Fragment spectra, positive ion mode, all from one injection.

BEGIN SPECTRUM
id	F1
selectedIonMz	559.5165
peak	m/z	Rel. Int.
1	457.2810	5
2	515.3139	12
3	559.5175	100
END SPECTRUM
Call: Composition C34H68N2NaO2+; not identified further. This ion alone may not settle the call. RT = 759 s

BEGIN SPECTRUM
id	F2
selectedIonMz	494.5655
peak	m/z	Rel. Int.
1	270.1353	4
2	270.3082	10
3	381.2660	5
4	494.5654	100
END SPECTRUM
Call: Composition C34H72N+; not identified further. This scan alone may not settle the call. RT = 769 s

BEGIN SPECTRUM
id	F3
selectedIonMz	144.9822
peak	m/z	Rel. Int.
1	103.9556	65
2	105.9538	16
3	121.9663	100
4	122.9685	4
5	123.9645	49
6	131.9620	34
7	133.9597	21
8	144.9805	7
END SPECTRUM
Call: Likely inorganic or metal-containing ion. RT = 737 s

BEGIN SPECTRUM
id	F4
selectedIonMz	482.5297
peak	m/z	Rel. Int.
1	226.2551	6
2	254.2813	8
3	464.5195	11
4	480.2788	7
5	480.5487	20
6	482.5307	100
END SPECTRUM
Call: Composition C32H68NO+; not identified further. This scan alone may not settle the call. RT = 787 s

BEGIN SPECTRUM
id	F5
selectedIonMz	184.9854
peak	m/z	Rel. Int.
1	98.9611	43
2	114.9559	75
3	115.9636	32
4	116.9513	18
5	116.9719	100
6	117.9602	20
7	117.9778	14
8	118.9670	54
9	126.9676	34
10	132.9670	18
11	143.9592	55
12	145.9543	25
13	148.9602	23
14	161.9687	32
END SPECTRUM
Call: Likely inorganic or metal-containing ion. RT = 820 s

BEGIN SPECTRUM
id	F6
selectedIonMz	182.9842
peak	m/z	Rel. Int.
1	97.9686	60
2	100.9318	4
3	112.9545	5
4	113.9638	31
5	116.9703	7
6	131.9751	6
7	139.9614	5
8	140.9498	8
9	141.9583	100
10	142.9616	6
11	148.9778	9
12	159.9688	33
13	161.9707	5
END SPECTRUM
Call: Likely inorganic or metal-containing ion. RT = 833 s

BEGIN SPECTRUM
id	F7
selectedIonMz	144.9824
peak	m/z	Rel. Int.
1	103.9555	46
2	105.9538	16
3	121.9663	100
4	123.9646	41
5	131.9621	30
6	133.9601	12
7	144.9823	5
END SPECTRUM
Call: Likely inorganic or metal-containing ion. RT = 706 s

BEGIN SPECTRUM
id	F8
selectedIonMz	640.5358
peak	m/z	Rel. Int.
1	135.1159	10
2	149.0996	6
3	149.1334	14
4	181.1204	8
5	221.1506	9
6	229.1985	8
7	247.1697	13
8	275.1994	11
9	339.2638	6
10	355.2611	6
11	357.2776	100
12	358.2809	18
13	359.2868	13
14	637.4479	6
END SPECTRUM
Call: No confident formula. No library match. RT = 743 s

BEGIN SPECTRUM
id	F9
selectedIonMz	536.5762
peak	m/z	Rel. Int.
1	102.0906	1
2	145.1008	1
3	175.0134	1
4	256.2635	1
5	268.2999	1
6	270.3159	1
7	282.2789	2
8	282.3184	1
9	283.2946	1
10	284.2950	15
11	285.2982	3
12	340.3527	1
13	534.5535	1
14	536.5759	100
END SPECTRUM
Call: Tentatively N-octadecyloctadecanamide, CCCCCCCCCCCCCCCCCCNC(=O)CCCCCCCCCCCCCCCCC or a related isomer (C36H73NO, [M+H]+). RT = 737 s.
Ranked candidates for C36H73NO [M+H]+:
- N-octadecyloctadecanamide, CCCCCCCCCCCCCCCCCCNC(=O)CCCCCCCCCCCCCCCCC, p=0.64
- 16-methyl-N-(16-methylheptadecyl)heptadecanamide, CC(C)CCCCCCCCCCCCCCCNC(=O)CCCCCCCCCCCCCCC(C)C, p=0.04
- none of these, p=0.32
Annotated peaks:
- 536.5759: C36H74NO+ (precursor)
- 284.2950: C18H38NO+
- 282.2789: C18H36NO+
- 270.3159: C18H40N+
- 268.2999: C18H38N+
- 256.2635: C16H34NO+
- 102.0906: C5H12NO+

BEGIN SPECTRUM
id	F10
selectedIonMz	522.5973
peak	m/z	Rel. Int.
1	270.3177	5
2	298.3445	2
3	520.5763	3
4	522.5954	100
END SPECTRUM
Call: Composition C36H76N+; not identified further. RT = 803 s

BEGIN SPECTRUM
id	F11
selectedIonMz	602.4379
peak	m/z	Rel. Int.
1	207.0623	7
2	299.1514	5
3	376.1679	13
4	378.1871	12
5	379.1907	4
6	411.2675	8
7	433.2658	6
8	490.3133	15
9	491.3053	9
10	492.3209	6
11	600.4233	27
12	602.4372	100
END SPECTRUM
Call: Best ion formula, uncertain: C34H61NNaO6+. RT = 709 s

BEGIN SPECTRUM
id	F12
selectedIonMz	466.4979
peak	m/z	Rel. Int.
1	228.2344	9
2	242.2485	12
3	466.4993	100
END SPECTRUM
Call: Best ion formula, uncertain: C31H64NO+. RT = 728 s.
Annotated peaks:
- 466.4993: C31H64NO+ (precursor)
- 242.2485: C15H32NO+

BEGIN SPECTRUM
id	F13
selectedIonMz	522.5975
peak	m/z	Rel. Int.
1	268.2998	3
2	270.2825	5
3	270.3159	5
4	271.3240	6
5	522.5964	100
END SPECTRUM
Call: Composition C36H76N+; not identified further. RT = 740 s

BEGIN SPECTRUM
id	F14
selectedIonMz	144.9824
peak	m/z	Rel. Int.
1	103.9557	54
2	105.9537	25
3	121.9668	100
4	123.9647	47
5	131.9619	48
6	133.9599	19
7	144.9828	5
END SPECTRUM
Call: Likely inorganic or metal-containing ion. RT = 800 s

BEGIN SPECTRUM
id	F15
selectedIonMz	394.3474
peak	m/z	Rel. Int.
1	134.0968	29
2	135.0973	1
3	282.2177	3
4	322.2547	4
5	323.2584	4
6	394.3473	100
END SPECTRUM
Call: Likely DODPA, CC(C)(C)CC(C)(C)c1ccc(Nc2ccc(C(C)(C)CC(C)(C)C)cc2)cc1 (C28H43N, [M+H]+). RT = 725 s.
Ranked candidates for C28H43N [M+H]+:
- DODPA, CC(C)(C)CC(C)(C)c1ccc(Nc2ccc(C(C)(C)CC(C)(C)C)cc2)cc1, p=0.71
- CCCCCC(C)(C)c1ccc(Nc2ccc(C(C)(C)CCCCC)cc2)cc1, p=0.12
- CCC(C)(C)C(C)(C)c1ccc(Nc2ccc(C(C)(C)C(C)(C)CC)cc2)cc1, p=0.04
- none of these, p=0.13
Annotated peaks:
- 394.3473: C28H44N+ (precursor)
- 323.2584: C23H33N+•
- 134.0968: C9H12N+

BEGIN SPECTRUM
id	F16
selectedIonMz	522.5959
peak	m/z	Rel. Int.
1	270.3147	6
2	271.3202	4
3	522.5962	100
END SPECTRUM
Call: Composition C36H76N+; not identified further. This scan alone may not settle the call. RT = 770 s.
Annotated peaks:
- 522.5962: C36H76N+ (precursor)
- 270.3147: C18H40N+

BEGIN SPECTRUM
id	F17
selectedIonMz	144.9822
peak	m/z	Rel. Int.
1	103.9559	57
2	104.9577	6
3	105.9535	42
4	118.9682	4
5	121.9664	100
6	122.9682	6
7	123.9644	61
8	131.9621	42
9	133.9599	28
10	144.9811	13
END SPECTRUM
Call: Likely inorganic or metal-containing ion. RT = 822 s

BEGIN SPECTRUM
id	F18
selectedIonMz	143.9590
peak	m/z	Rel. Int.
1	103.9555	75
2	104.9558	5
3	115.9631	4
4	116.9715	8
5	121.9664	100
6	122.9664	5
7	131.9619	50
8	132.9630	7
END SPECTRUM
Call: Likely inorganic or metal-containing ion. RT = 821 s

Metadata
MS platform: maXis
Study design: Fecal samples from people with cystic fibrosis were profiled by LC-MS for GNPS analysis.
Run type: blank
Study: CF Fecal study
Accession: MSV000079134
